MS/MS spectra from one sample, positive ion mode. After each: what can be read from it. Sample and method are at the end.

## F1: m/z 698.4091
(70.065,100)(C4H8N+) (72.081,7)(C4H10N+) (86.097,9)(C5H12N+) (143.118,10)(C7H15N2O+) (171.113,12)(C8H15N2O2+) (183.150,61)(C10H19N2O+)
(184.153,6) (199.108,9)(C9H15N2O3+) (211.145,44)(C11H19N2O2+) (215.139,10)(C10H19N2O3+) (217.118,54)(C9H17N2O4+) (268.165,12)(C11H20N6O2+•)
(294.181,14)(C15H24N3O3+) (312.192,44)(C15H26N3O4+) (313.195,7) (318.166,15)(C13H24N3O6+) (482.297,7) (528.305,6)(C24H42N5O8+ loss of C8H14N2O2)
Result: Likely formula C32H55N7O10 ([M+H]+, ion C32H56N7O10+). Retention time: 204 s.

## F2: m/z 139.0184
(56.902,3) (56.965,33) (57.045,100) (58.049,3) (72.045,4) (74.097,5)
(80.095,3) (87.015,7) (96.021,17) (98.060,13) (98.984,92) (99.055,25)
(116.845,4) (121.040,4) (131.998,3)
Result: Small ions: 57.045 C2H5N2+. Retention time: 207 s.

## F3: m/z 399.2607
(70.065,72)(C4H8N+) (71.069,3) (72.081,7)(C4H10N+) (86.097,3) (143.118,12)(C7H15N2O+) (171.113,3)
(183.150,3) (229.155,100)(C11H21N2O3+ loss of C8H14N2O2) (230.159,13)
Result: [M+H]+ of C19H34N4O5; a weak lead is CCC(C)C(NC(=O)C1CCCN1C(=O)C(NC(=O)C(C)N)C(C)C)C(=O)O or something close to it. Retention time: 209 s.
Chance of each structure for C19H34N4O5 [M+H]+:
- CCC(C)C(NC(=O)C1CCCN1C(=O)C(NC(=O)C(C)N)C(C)C)C(=O)O (0.30)
- CC(C)CC(NC(=O)C1CCCN1C(=O)C(NC(=O)C(C)N)C(C)C)C(=O)O (in silico) (0.03)
- none of these (0.67)

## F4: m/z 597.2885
(70.065,62)(C4H8N+) (84.045,24)(C4H6NO+) (86.097,8)(C5H12N+) (101.071,26)(C4H9N2O+) (132.102,6)(C6H14NO2+) (183.150,10)(C10H19N2O+)
(195.077,5)(C9H11N2O3+) (209.093,5)(C10H13N2O3+) (229.155,100)(C11H21N2O3+) (230.159,11) (241.082,7)(C10H13N2O5+) (369.140,7)(C15H21N4O7+)
Result: Likely formula C26H40N6O10 ([M+H]+, ion C26H41N6O10+). Retention time: 209 s.

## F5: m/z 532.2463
(70.065,100)(C4H8N+) (72.081,18)(C4H10N+) (86.097,25)(C5H12N+) (129.103,7)(C6H13N2O+) (171.077,6)(C7H11N2O3+) (183.150,21)(C10H19N2O+)
(203.046,5)(C10H7N2O3+) (211.144,10)(C11H19N2O2+) (219.080,10) (245.095,7) (246.100,7) (263.316,5)
(276.172,4)(C15H22N3O2+) (286.176,31)(C13H24N3O4+) (366.702,5) (477.426,5) (492.482,5) (525.565,5)
Result: Likely formula C22H37N5O8S ([M+H]+, ion C22H38N5O8S+). Retention time: 212 s.

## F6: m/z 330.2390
(56.050,53)(C3H6N+) (61.011,17) (70.065,57)(C4H8N+) (72.081,15)(C4H10N+) (84.045,8)(C4H6NO+) (84.081,14)(C5H10N+)
(86.097,30)(C5H12N+) (104.053,100) (120.081,8)(C8H10N+) (129.103,23)(C6H13N2O+) (130.087,6)(C6H12NO2+) (147.113,13)(C6H15N2O2+ loss of C10H17NO2)
(185.166,24)(C10H21N2O+ loss of C6H11NO3) (213.160,11)(C11H21N2O2+ loss of C5H11NO2) (217.134,8)(C13H17N2O+ loss of C3H15NO3) (226.155,7)(C11H20N3O2+ loss of C5H12O2) (244.166,33)(C11H22N3O3+ loss of C5H10O) (310.167,8)
Result: Ion formula C16H32N3O4+; adduct and structure open. Retention time: 204 s.

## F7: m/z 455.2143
(70.065,76)(C4H8N+) (72.081,34)(C4H10N+) (84.045,37)(C4H6NO+) (86.097,30)(C5H12N+) (102.055,87)(C4H8NO2+) (118.087,23)(C5H12NO2+)
(133.061,4) (181.098,49)(C9H13N2O2+) (183.113,75)(C9H15N2O2+) (209.093,38)(C10H13N2O3+) (210.096,5) (211.108,5)(C10H15N2O3+)
(229.119,100)(C10H17N2O4+) (230.122,14) (247.129,9)(C10H19N2O5+) (338.135,24)(C15H20N3O6+ loss of C5H11NO2) (416.436,3) (450.809,3)
Result: Likely formula C20H30N4O8 ([M+H]+, ion C20H31N4O8+). Likely class: Polypeptides. Retention time: 209 s.
Chance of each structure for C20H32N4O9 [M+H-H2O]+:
- CC(C)C(NC(=O)C(CCC(=O)O)NC(=O)C1CCCN1C(=O)C(N)CCC(=O)O)C(=O)O (in silico) (0.10)
- none of these (0.90)

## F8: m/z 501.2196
(84.045,70)(C4H6NO+) (86.097,32)(C5H12N+) (102.055,100)(C4H8NO2+) (103.059,5) (129.066,8)(C5H9N2O2+) (130.050,38)(C5H8NO3+)
(141.067,5)(C6H9N2O2+) (148.061,63)(C5H10NO4+) (197.129,68)(C10H17N2O2+) (198.133,7) (213.087,5)(C9H13N2O4+) (225.124,28)(C11H17N2O3+)
(241.082,34)(C10H13N2O5+) (259.093,56)(C10H15N2O6+) (260.096,5) (277.103,9)(C10H17N2O7+) (326.171,4)(C15H24N3O5+ loss of C6H9NO5) (354.166,9)(C16H24N3O6+ loss of C5H9NO4)
Result: Likely formula C21H32N4O10 ([M+H]+, ion C21H33N4O10+). Retention time: 202 s.
Chance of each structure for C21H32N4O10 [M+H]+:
- CC(C)CC(NC(=O)C1CCC(=O)N1)C(=O)NC(CCC(=O)O)C(=O)NC(CCC(=O)O)C(=O)O (in silico) (0.13)
- CCC(C)C(NC(=O)C1CCC(=O)N1)C(=O)NC(CCC(=O)O)C(=O)NC(CCC(=O)O)C(=O)O (in silico) (0.05)
- none of these (0.82)

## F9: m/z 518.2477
(70.065,23)(C4H8N+) (72.081,5)(C4H10N+) (84.045,49)(C4H6NO+) (86.097,30)(C5H12N+) (102.055,100)(C4H8NO2+) (129.066,5)(C5H9N2O2+)
(130.050,30)(C5H8NO3+) (141.066,5)(C6H9N2O2+) (148.061,88)(C5H10NO4+) (197.129,65)(C10H17N2O2+) (225.124,35)(C11H17N2O3+) (226.126,4)
(241.082,33)(C10H13N2O5+) (259.093,77)(C10H15N2O6+) (260.096,4) (277.103,21)(C10H17N2O7+) (354.166,25)(C16H24N3O6+ loss of C5H12N2O4) (355.169,4)
Result: Likely formula C21H32N4O10 ([M+NH4]+, ion C21H36N5O10+). Retention time: 203 s.
Chance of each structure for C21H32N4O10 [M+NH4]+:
- CC(C)CC(NC(=O)C1CCC(=O)N1)C(=O)NC(CCC(=O)O)C(=O)NC(CCC(=O)O)C(=O)O (in silico) (0.13)
- CCC(C)C(NC(=O)C1CCC(=O)N1)C(=O)NC(CCC(=O)O)C(=O)NC(CCC(=O)O)C(=O)O (in silico) (0.07)
- none of these (0.80)

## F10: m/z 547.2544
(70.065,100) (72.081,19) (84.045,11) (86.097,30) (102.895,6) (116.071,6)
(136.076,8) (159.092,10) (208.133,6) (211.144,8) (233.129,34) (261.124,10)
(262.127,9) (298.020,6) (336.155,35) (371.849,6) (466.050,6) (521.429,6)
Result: Small ions: 159.092 C10H11N2+, 136.076 C8H10NO+, 116.071 C5H10NO2+, 86.097 C5H12N+, 84.045 C4H6NO+, 72.081 C4H10N+, 70.065 C4H8N+. Commonly read as 86.097 (leucine or isoleucine immonium), 70.065 (proline immonium), though other structures fit. Retention time: 214 s.

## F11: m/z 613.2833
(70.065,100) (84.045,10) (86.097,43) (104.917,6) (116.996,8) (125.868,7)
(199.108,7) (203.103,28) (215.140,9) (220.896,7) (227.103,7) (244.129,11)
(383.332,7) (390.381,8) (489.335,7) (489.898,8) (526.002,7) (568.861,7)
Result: Small ions: 86.097 C5H12N+, 84.045 C4H6NO+, 70.065 C4H8N+. Commonly read as 86.097 (leucine or isoleucine immonium), 70.065 (proline immonium), though other structures fit. Retention time: 201 s.

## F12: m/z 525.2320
(70.065,7)(C4H8N+) (86.097,21)(C5H12N+) (110.072,100)(C5H8N3+) (111.075,3) (209.104,6)(C9H13N4O2+) (227.114,14)(C9H15N4O3+)
(525.232,6)(C22H33N6O9+ (precursor))
Result: Tentative composition C22H33N6O9+. Likely class: Polypeptides. Retention time: 199 s.

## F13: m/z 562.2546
(56.050,4)(C3H6N+) (70.065,100)(C4H8N+) (71.069,4) (86.097,10)(C5H12N+) (153.066,2) (171.077,21)(C7H11N2O3+)
(183.150,87)(C10H19N2O+) (184.153,9) (211.145,43)(C11H19N2O2+) (212.148,5) (219.080,17) (219.134,4)(C9H19N2O4+)
(229.064,2) (247.075,11) (298.177,3) (316.187,51)(C14H26N3O5+) (317.191,8) (344.128,8)(C14H22N3O5S+)
Result: Likely formula C23H39N5O9S ([M+H]+, ion C23H40N5O9S+). Likely class: Polypeptides. Retention time: 199 s.
Chance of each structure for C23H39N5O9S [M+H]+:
- CSCCC(NC(=O)C(N)CC(=O)O)C(=O)N1CCCC1C(=O)NC(CC(C)C)C(=O)NC(CO)C(=O)O (in silico) (0.11)
- none of these (0.89)

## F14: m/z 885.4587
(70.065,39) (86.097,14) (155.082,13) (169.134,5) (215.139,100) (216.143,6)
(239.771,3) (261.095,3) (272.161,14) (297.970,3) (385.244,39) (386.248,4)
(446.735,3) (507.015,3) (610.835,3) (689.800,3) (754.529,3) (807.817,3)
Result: Small ions: 155.082 C7H11N2O2+, 86.097 C5H12N+, 70.065 C4H8N+. Commonly read as 70.065 (proline immonium), though other structures fit. Retention time: 203 s.

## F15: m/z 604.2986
(70.065,100)(C4H8N+) (72.081,49)(C4H10N+) (116.071,28)(C5H10NO2+) (136.076,47)(C8H10NO+) (169.134,48)(C9H17N2O+) (197.129,28)(C10H17N2O2+)
(201.124,5)(C9H17N2O3+) (227.103,38)(C10H15N2O4+) (229.118,6)(C10H17N2O4+) (233.129,32)(C13H17N2O2+) (234.132,5) (261.124,32)(C14H17N2O3+)
(262.127,5) (326.171,18)(C15H24N3O5+) (342.182,5)(C19H24N3O3+) (360.192,9)(C19H26N3O4+) (489.235,11)(C24H33N4O7+ loss of C5H9NO2) (604.298,6)(C29H42N5O9+ (precursor))
Result: Likely beta-casochemotide-1, CC(C)C(NC(=O)C1CCCN1C(=O)C(N)Cc1ccc(O)cc1)C(=O)NC(CCC(=O)O)C(=O)N1CCCC1C(=O)O or a close isomer (C29H41N5O9, [M+H]+). Likely class: Polypeptides. Retention time: 208 s.
Chance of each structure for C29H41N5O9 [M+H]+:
- beta-casochemotide-1, CC(C)C(NC(=O)C1CCCN1C(=O)C(N)Cc1ccc(O)cc1)C(=O)NC(CCC(=O)O)C(=O)N1CCCC1C(=O)O (0.77)
- none of these (0.23)

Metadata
Source: Staphylococcus aureus
Mass spectrometer: Q Exactive
Preparation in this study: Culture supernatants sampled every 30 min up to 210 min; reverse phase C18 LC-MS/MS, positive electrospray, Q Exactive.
Sample: medium: cation-adjusted Mueller-Hinton broth; material: culture supernatant; time: 210 min; method: C18 reverse phase, positive mode, Q Exactive
Project: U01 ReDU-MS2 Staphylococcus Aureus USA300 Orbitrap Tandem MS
Keywords: RPMI, CA-MHB, Exo-metabolomics
